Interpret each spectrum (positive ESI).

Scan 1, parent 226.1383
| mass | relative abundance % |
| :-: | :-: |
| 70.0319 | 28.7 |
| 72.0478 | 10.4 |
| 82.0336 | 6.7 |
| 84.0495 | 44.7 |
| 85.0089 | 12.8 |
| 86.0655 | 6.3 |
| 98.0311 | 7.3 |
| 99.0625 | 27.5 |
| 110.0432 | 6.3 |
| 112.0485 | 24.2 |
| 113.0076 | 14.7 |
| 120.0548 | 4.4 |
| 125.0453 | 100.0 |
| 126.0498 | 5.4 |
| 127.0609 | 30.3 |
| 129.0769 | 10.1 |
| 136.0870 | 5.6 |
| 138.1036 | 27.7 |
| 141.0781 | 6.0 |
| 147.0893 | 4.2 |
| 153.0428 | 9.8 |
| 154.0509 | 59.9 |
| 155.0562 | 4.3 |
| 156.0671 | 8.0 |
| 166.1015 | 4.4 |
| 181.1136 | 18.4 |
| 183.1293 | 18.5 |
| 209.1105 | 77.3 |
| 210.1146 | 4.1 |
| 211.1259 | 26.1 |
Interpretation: Mass differences fit NH3 to 209.1105. Low-mass fragments fit 136.0870 C7H10N3+. No confident formula. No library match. Observed at 24 s.

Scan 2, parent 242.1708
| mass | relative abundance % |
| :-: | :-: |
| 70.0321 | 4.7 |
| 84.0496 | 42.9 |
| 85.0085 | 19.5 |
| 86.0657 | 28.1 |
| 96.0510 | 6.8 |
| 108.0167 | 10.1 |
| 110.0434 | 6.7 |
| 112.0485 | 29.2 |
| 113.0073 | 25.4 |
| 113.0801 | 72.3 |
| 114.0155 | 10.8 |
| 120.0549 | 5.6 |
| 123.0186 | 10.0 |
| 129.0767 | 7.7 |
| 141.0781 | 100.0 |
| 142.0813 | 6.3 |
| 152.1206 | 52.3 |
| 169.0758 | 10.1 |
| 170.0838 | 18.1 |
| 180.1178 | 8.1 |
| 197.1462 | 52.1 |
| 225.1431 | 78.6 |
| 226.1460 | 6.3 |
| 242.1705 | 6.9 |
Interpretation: Mass differences fit NH3 to 225.1431. No confident formula. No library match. Observed at 37 s.

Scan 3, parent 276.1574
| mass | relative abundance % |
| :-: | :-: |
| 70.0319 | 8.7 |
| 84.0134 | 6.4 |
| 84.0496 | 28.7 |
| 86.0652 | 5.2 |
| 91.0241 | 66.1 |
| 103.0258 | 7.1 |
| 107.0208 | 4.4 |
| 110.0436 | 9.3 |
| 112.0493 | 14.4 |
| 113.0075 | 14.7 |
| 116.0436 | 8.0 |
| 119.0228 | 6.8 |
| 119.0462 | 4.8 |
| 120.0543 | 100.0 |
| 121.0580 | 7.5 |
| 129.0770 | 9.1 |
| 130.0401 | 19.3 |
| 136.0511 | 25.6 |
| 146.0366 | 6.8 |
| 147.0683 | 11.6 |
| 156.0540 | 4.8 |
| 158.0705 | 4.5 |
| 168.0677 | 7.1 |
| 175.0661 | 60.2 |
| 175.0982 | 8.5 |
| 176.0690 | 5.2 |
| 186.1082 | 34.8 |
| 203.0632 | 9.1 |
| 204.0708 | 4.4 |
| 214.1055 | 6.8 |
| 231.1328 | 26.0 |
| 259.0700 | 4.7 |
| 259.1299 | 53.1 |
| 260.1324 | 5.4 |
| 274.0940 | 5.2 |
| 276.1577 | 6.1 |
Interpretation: Mass differences fit NH3 to 259.1299. No confident formula. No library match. Observed at 37 s.

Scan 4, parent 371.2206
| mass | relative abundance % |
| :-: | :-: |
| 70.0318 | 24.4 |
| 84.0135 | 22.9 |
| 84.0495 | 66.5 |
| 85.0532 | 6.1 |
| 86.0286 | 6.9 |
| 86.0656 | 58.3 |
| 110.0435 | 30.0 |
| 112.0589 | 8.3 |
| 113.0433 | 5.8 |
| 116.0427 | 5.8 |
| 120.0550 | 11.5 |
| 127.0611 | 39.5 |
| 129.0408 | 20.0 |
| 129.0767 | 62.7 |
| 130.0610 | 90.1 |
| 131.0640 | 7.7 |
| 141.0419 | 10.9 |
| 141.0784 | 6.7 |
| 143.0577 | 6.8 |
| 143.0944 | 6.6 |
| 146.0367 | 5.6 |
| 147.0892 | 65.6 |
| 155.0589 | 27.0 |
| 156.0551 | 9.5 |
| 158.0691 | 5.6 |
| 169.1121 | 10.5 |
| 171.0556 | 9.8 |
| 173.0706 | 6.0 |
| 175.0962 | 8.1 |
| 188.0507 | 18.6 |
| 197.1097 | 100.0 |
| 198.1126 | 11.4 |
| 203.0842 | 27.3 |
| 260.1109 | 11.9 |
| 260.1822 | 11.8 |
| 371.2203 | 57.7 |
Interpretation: Low-mass fragments fit 156.0551 C9H6N3+. No confident formula. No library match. Observed at 42 s.

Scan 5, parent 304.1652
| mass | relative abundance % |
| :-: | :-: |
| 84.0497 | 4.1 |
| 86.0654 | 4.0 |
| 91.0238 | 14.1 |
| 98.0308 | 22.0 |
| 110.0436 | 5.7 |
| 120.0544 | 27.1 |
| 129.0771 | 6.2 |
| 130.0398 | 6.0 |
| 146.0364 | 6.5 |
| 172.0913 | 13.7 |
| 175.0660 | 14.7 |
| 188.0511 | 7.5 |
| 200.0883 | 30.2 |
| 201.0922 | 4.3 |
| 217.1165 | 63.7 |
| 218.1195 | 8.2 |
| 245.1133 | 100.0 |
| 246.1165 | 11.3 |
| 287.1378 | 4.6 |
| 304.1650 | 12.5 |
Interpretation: Likely magnesium adduct ion: MgC14H29O3Cl+. Observed at 48 s.

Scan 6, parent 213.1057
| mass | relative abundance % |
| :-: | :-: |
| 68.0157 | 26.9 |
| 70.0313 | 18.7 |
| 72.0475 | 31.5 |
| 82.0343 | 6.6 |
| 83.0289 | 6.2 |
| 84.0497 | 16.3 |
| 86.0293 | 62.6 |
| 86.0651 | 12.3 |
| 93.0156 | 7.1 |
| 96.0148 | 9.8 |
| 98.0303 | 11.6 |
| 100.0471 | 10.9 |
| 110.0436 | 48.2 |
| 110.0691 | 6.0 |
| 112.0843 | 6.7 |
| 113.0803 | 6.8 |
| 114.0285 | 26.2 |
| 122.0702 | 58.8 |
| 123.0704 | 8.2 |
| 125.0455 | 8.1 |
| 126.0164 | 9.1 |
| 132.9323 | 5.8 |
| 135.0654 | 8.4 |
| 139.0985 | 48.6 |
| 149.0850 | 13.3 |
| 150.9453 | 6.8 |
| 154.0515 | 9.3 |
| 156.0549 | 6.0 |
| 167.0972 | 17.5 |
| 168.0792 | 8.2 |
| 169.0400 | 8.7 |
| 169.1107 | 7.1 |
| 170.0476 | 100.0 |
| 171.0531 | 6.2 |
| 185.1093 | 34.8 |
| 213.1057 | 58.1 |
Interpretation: Mass differences fit CO to 185.1093. No confident formula. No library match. Observed at 49 s.

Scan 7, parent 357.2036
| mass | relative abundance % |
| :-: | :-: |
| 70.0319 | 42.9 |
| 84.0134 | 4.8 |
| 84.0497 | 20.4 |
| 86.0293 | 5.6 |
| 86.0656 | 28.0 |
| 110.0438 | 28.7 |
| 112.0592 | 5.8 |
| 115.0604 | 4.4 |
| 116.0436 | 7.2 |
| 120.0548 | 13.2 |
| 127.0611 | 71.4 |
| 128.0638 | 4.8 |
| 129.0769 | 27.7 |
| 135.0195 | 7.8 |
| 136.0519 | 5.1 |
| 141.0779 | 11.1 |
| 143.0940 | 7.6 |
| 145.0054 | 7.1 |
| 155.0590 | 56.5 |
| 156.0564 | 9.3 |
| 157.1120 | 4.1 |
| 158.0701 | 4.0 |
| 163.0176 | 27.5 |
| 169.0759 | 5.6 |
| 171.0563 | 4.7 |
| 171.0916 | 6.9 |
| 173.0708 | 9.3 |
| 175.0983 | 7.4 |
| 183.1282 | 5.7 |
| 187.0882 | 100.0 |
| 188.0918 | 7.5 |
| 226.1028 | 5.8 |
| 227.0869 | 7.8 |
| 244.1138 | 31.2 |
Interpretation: Low-mass fragments fit 171.0916 C11H11N2+. No confident formula. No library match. Observed at 57 s.

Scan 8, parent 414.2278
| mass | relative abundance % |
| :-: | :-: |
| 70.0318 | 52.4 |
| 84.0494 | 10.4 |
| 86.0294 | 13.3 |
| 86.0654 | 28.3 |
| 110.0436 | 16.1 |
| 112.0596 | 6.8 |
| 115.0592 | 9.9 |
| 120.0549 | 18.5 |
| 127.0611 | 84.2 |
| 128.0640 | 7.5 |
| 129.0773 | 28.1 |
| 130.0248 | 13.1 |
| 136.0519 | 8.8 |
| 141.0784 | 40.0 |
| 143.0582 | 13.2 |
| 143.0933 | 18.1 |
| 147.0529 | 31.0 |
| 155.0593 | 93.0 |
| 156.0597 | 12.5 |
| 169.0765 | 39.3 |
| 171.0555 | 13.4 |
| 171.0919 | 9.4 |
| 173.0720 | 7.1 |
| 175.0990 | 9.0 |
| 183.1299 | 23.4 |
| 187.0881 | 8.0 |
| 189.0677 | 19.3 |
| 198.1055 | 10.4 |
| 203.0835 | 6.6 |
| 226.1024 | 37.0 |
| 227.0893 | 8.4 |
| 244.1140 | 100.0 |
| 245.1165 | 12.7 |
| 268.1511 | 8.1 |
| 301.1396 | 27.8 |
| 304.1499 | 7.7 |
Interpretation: Low-mass fragments fit 171.0919 C11H11N2+. No confident formula. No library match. Observed at 61 s.

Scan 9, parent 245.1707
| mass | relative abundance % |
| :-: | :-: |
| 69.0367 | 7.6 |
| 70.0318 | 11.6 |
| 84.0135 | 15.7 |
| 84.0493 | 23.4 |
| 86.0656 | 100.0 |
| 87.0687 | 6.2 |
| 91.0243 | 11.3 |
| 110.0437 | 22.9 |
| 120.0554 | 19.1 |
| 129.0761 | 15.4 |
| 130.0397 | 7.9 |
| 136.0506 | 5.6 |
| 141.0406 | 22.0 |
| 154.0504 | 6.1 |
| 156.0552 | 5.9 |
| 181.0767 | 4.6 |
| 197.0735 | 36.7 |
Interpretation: No confident formula. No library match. Observed at 69 s.

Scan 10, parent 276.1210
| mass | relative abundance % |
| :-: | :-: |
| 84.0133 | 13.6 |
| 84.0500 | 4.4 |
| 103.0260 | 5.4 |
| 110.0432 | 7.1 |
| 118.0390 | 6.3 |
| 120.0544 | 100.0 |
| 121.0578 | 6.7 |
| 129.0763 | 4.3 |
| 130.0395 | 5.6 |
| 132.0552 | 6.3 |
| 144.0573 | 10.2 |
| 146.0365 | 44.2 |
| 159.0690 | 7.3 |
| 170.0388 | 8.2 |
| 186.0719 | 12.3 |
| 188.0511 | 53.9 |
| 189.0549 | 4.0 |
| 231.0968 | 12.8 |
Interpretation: Low-mass fragments fit 132.0552 C7H6N3+, 130.0395 C7H4N3+. No confident formula. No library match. Observed at 75 s.

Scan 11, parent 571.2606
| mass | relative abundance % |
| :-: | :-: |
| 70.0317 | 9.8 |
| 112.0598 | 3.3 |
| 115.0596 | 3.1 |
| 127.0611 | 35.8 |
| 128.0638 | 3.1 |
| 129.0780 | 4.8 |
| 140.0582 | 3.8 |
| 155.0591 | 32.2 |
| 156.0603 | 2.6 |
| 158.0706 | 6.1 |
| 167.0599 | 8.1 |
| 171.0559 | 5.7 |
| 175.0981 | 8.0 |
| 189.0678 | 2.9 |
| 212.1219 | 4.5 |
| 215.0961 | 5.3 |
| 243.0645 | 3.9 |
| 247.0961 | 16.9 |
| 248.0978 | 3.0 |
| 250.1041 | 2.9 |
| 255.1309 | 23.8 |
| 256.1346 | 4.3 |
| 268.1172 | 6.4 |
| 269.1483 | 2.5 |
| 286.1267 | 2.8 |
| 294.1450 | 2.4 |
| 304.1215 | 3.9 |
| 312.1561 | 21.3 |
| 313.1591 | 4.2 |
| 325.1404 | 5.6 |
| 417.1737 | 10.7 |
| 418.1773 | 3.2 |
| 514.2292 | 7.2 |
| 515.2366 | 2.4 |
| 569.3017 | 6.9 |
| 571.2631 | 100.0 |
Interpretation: Low-mass fragments fit 158.0706 C9H8N3+. Tentative formulas, best first: C29H39N4O6S+ (87% of fragment height). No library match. Observed at 80 s.

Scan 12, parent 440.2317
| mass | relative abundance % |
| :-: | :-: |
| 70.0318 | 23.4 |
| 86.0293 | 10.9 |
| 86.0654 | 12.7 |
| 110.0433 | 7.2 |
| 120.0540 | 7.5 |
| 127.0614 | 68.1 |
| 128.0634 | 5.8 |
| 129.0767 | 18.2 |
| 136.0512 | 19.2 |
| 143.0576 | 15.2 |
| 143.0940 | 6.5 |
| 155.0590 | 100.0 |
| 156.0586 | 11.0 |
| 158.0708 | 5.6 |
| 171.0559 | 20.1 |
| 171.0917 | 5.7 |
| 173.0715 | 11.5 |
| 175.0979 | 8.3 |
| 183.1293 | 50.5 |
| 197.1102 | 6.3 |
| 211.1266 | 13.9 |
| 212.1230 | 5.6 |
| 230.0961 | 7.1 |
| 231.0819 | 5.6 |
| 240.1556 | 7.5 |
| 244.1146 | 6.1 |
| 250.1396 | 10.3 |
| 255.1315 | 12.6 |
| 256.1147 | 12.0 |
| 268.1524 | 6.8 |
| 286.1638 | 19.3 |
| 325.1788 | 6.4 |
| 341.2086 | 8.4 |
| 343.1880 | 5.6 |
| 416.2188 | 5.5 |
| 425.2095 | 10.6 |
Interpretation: Low-mass fragments fit 171.0917 C11H11N2+, 158.0708 C9H8N3+. No confident formula. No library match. Observed at 82 s.

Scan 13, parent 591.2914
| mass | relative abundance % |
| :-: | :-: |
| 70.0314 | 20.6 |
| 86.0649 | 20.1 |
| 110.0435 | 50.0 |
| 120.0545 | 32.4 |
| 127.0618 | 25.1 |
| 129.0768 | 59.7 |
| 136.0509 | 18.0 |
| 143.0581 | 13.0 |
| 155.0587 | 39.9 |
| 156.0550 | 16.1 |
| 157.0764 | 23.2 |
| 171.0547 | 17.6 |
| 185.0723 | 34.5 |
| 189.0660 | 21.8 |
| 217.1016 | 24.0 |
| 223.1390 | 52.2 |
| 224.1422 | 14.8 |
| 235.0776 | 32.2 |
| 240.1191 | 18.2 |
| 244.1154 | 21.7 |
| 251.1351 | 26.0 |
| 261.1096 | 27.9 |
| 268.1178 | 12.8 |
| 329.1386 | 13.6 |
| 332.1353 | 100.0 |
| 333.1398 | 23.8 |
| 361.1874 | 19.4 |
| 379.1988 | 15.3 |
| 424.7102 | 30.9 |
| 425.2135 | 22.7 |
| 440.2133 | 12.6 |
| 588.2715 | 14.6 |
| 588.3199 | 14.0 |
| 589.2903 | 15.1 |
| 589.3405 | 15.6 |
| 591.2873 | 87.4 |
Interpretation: Low-mass fragments fit 157.0764 C10H9N2+, 156.0550 C9H6N3+. No confident formula. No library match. Observed at 94 s.

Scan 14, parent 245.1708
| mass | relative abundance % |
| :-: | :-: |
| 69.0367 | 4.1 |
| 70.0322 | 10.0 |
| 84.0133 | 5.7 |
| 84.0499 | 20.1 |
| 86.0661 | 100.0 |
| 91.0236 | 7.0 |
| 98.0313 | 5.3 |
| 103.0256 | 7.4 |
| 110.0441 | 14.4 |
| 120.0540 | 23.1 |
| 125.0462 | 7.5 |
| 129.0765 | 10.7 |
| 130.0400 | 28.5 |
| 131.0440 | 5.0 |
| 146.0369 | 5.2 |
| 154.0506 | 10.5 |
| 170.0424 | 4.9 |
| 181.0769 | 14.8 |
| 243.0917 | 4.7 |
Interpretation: No confident formula. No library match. Observed at 106 s.

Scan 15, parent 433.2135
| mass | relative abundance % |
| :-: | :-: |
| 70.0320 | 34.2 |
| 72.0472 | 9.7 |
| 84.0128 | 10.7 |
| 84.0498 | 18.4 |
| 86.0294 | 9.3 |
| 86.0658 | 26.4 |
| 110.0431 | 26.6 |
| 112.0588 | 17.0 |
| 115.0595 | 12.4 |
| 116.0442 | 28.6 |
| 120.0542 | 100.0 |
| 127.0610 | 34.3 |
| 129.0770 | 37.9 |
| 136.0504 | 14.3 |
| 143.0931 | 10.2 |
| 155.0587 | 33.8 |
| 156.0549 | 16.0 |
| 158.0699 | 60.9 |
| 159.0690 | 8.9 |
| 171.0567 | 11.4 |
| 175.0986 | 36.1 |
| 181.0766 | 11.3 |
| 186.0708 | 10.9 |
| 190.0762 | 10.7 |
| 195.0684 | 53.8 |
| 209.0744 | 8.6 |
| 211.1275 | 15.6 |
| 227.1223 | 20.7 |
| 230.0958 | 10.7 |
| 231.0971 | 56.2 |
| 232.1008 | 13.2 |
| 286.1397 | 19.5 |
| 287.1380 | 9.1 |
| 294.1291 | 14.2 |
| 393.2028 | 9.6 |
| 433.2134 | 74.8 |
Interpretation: Low-mass fragments fit 156.0549 C9H6N3+. No confident formula. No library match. Observed at 116 s.

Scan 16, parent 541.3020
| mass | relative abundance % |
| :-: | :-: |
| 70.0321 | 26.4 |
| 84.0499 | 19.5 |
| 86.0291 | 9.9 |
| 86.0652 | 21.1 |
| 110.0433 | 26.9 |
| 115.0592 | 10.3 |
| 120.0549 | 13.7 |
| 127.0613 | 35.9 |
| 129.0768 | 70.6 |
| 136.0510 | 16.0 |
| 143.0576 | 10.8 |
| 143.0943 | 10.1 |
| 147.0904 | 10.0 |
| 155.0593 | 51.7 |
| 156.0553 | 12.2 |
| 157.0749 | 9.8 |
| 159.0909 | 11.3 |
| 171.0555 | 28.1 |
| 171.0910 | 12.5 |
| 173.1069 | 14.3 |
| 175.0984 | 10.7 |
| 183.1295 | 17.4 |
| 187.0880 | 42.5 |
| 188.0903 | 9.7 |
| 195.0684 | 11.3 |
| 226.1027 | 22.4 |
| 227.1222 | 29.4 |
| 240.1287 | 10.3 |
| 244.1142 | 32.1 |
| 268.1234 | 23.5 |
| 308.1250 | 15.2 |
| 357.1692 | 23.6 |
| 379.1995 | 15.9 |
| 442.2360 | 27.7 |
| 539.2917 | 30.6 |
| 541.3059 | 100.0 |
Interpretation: Low-mass fragments fit 173.1069 C11H13N2+, 171.0910 C11H11N2+, 159.0909 C10H11N2+, 156.0553 C9H6N3+. No confident formula. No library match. Observed at 127 s.

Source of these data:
Species: Paenibacillus
Acquired on: impact HD
Run details: material: bacterial culture extract; time: 48 h; medium: Nutrient Broth; treatment: coffee extract
Study: Paenibacillus spp with coffee extracts Pilot 1
Accession: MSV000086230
